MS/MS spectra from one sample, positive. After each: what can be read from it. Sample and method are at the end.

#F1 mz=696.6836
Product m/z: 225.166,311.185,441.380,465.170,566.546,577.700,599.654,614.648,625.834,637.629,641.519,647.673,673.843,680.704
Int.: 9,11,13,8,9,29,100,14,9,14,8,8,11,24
Reads as inorganic or metal-containing ion. Observed at 4269 s.

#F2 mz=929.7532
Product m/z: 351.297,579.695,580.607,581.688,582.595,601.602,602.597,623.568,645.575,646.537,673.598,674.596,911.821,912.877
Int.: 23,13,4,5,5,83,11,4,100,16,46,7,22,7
Composition C59H102NaO6+; not identified further. A better scan would help confirm this. Observed at 4270 s.

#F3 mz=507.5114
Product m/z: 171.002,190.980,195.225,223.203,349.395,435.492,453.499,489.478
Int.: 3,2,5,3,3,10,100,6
Tentative composition C34H67O2+. A better scan would help confirm this. Observed at 4270 s.

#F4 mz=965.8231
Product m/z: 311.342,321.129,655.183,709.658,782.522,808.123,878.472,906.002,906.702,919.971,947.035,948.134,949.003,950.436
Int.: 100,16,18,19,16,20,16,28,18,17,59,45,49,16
Tentative composition C61H109N2O6+. This ion alone may not settle the call. Observed at 4271 s.

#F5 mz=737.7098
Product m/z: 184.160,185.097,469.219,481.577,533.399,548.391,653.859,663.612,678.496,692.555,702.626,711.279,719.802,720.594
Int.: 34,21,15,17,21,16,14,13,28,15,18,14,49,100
Tentative composition C46H93N2O4+. This ion alone may not settle the call. Observed at 4275 s.

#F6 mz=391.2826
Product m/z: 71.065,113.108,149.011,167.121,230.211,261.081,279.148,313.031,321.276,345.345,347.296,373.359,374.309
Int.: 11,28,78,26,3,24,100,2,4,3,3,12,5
Tentative composition C24H39O4+. A better scan would help confirm this. Much of the strong signal is not assigned to this ion. Observed at 4282 s.

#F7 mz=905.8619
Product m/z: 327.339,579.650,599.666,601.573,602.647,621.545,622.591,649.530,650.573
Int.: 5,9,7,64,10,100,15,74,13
Tentative composition C57H113N2O5+. This ion alone may not settle the call. Observed at 4285 s.
Fragment ions: 621.545: C39H73O5+; 650.573: C40H76NO5+

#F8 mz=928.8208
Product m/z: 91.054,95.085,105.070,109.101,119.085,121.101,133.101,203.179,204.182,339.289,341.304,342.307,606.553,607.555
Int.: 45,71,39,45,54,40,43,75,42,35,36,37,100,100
Tentative composition C59H108NO6+. The selected precursor is its M+2 isotope peak. Observed at 4285 s.

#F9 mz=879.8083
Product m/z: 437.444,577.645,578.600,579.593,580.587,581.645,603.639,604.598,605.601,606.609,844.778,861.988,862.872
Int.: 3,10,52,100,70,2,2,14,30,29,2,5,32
Tentative composition C54H107N2O6+. A better scan would help confirm this. Observed at 4288 s.

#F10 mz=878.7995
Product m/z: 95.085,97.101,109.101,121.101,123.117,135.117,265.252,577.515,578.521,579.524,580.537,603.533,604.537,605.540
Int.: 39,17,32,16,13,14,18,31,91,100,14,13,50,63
Fragments with one fitting formula: 135.117 C10H15+, 123.117 C9H15+, 121.101 C9H13+, 109.101 C8H13+, 97.101 C7H13+, 95.085 C7H11+. Observed at 4295 s.

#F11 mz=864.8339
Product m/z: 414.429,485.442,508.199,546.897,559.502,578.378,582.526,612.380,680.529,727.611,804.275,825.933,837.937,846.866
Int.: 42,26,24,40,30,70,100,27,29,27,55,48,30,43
Tentative composition C55H110NO5+. A better scan would help confirm this. Observed at 4296 s.

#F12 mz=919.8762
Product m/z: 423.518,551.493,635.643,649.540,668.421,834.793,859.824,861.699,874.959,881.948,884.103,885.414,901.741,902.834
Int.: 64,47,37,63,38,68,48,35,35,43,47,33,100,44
Tentative composition C58H115N2O5+. A better scan would help confirm this. Observed at 4304 s.

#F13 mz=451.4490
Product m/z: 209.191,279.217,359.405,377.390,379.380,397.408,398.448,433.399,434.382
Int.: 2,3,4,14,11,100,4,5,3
Tentative composition C30H59O2+. A better scan would help confirm this. Observed at 4307 s.

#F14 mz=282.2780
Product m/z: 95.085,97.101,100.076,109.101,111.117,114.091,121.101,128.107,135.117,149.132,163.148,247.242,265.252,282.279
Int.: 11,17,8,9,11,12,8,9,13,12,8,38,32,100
Tentatively the lipid FA 18:1 amide (C18H35NO, [M+H]+). Observed at 4317 s.
Fragment ions: 95.085: C7H11+; 97.101: C7H13+; 100.076: C5H10NO+; 109.101: C8H13+; 111.117: C8H15+; 114.091: C6H12NO+; 121.101: C9H13+; 128.107: C7H14NO+; 135.117: C10H15+; 149.132: C11H17+; 247.242: C18H31+ (loss of H2O + NH3); 265.252: C18H33O+ (loss of NH3); 282.279: C18H36NO+ (precursor)

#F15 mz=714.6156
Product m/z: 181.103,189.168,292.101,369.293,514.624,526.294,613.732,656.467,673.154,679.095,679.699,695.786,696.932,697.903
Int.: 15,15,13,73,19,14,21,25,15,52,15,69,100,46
Tentative composition C49H80NO2+. A better scan would help confirm this. Observed at 4318 s.

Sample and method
Species: Mus musculus
Acquired on: LTQ Orbitrap Velos
Study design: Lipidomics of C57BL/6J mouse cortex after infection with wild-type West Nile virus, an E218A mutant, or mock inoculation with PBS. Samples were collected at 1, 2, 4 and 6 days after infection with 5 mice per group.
Run details: time: 6 days; extract: MPLEx chloroform/methanol, lipid phase; material: brain cortex; treatment: mock (PBS); strain: C57BL/6J; method: LC-MS/MS lipidomics, positive mode, C18 150 mm
Title: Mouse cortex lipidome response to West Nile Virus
